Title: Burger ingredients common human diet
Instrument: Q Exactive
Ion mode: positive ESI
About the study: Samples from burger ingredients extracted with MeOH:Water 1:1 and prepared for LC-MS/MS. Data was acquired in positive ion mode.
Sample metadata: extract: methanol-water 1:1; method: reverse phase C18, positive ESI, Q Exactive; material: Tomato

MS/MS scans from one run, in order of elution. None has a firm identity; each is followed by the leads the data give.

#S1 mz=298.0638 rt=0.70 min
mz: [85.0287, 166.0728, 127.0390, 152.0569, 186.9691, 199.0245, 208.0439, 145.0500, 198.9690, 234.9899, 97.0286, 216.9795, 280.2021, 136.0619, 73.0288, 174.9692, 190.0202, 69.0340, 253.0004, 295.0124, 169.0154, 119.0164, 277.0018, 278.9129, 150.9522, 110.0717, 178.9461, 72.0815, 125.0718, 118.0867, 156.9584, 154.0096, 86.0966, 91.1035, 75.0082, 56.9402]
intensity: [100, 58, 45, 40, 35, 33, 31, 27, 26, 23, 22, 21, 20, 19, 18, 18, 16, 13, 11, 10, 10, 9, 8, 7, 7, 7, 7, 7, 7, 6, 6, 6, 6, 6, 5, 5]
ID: Fragments with one fitting formula: 145.0500 C6H9O4+, 118.0867 C5H12NO2+, 110.0717 C5H8N3+, 97.0286 C5H5O2+, 86.0966 C5H12N+, 85.0287 C4H5O2+, 75.0082 C2H3O3+, 73.0288 C3H5O2+, 69.0340 C4H5O+.

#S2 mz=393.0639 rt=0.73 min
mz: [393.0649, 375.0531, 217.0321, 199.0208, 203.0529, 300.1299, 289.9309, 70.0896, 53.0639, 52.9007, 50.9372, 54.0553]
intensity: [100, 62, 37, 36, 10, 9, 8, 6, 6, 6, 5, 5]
ion: ["C12H18NaO13+ precursor", "C12H16NaO12+ (loss of H2O)", "C6H10NaO7+", "C6H8NaO6+", "C6H12NaO6+", null, null, null, null, null, null, null]
ID: [M+Na]+ of C12H18O13; a weak lead is Digalacturonate, O=C(O)C1OC(OC2C(C(=O)O)OC(O)C(O)C2O)C(O)C(O)C1O or something close to it. (p = 0.67).
Candidates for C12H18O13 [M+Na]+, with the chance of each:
Digalacturonate, O=C(O)C1OC(OC2C(C(=O)O)OC(O)C(O)C2O)C(O)C(O)C1O (0.67)
O=CC(O)C(O)C(O)C(O)C(=O)OC(C=O)C(O)C(O)C(O)C(=O)O (0.06)
none of these (0.27)

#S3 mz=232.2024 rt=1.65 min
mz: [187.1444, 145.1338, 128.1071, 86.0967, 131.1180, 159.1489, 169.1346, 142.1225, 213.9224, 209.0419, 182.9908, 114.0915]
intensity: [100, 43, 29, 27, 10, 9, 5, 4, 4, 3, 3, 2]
ion: ["C9H19N2O2+ (loss of C2H7N)", "C7H17N2O+ (loss of C4H9NO)", "C7H14NO+", "C5H12N+", "C6H15N2O+", "C8H19N2O+ (loss of C3H7NO)", "C9H17N2O+ (loss of C2H9NO)", "C8H16NO+ (loss of C3H10N2O)", null, null, null, null]
ID: C11H26N3O2+; most likely C11H22N2O2 as [M+NH4]+. No structure assigned. Class: Carboxylic acids and derivatives. (p = 0.89)

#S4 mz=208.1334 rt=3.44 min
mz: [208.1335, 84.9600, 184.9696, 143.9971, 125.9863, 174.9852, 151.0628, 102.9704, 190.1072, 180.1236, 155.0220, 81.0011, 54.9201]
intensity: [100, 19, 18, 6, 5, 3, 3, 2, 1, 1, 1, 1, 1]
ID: Best ion formula, uncertain: C12H18NO2+. The call may need more than this one scan.

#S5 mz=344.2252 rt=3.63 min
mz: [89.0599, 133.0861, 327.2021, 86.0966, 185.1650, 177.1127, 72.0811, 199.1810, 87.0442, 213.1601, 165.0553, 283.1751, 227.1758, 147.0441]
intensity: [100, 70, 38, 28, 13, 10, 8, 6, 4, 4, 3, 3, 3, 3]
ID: Fragments with one fitting formula: 133.0861 C6H13O3+, 89.0599 C4H9O2+, 86.0966 C5H12N+, 72.0811 C4H10N+.

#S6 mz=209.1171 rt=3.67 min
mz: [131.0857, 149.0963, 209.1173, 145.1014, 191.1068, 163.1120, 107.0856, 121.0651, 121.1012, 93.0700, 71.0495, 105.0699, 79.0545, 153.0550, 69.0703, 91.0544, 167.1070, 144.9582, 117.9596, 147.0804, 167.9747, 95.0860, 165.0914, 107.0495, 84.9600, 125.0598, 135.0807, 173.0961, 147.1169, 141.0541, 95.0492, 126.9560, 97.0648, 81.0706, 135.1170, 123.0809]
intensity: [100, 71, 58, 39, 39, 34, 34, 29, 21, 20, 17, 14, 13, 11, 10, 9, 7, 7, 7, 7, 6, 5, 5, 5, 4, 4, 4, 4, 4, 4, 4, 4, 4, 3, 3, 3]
ion: ["C10H11+ (loss of C2H6O3)", "C10H13O+ (loss of C2H4O2)", "C12H17O3+ precursor", "C11H13+ (loss of CH2O2 + H2O)", "C12H15O2+ (loss of H2O)", "C11H15O+ (loss of CH2O2)", "C8H11+", "C8H9O+ (loss of C4H8O2)", null, "C7H9+", "C4H7O+", "C8H9+", "C6H7+", "C8H9O3+ (loss of C4H8)", "C5H9+", "C7H7+", "C10H15O2+ (loss of C2H2O)", null, null, "C10H11O+ (loss of C2H6O2)", null, "C7H11+", "C10H13O2+ (loss of C2H4O)", "C7H7O+", null, "C7H9O2+ (loss of C5H8O)", "C9H11O+ (loss of C3H6O2)", null, null, null, null, null, null, null, null, null]
ID: [M+H-H2O]+ of C12H18O4; a weak lead is 12-hydroxyjasmonic acid, O=C(O)CC1CCC(=O)C1CC=CCCO or something close to it. (p = 0.65).
Candidates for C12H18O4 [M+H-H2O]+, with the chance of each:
12-hydroxyjasmonic acid, O=C(O)CC1CCC(=O)C1CC=CCCO (0.11)
4'-hydroxyjasmonic acid, CC(O)C=CCC1C(=O)CCC1CC(=O)O (0.06)
none of these (0.83)

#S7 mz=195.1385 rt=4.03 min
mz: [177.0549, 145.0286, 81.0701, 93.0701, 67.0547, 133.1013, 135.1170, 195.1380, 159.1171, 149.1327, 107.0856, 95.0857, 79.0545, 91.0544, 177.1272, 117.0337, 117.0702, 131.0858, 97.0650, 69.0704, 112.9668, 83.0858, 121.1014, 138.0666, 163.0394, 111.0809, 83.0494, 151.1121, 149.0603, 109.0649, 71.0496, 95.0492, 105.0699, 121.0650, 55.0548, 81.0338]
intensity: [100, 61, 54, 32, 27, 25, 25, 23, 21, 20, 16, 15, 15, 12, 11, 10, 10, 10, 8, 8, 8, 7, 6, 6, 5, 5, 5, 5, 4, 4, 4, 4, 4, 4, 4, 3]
ion: [null, null, "C6H9+", "C7H9+", "C5H7+", "C10H13+ (loss of C2H6O2)", "C10H15+ (loss of C2H4O2)", "C12H19O2+ precursor", "C12H15+ (loss of 2 H2O)", "C11H17+ (loss of CH2O2)", "C8H11+ (loss of C4H8O2)", "C7H11+", "C6H7+", "C7H7+", "C12H17O+ (loss of H2O)", null, "C9H9+ (loss of C3H10O2)", "C10H11+ (loss of C2H8O2)", "C6H9O+ (loss of C6H10O)", "C5H9+", null, "C6H11+", null, null, null, "C7H11O+ (loss of C5H8O)", "C5H7O+", "C10H15O+ (loss of C2H4O)", null, null, null, null, null, null, null, null]
ID: Composition C12H19O2+; not identified further. (p = 1.00)

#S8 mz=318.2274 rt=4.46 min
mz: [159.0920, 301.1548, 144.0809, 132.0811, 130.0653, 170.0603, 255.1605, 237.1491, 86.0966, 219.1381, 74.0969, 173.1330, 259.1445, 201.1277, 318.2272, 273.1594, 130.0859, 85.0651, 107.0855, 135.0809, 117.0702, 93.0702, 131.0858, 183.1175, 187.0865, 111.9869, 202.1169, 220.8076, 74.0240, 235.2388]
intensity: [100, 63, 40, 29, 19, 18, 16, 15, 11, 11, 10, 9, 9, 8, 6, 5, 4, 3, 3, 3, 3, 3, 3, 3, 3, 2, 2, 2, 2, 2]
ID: Fragments with one fitting formula: 173.1330 C13H17+, 159.0920 C10H11N2+, 86.0966 C5H12N+, 74.0969 C4H12N+.
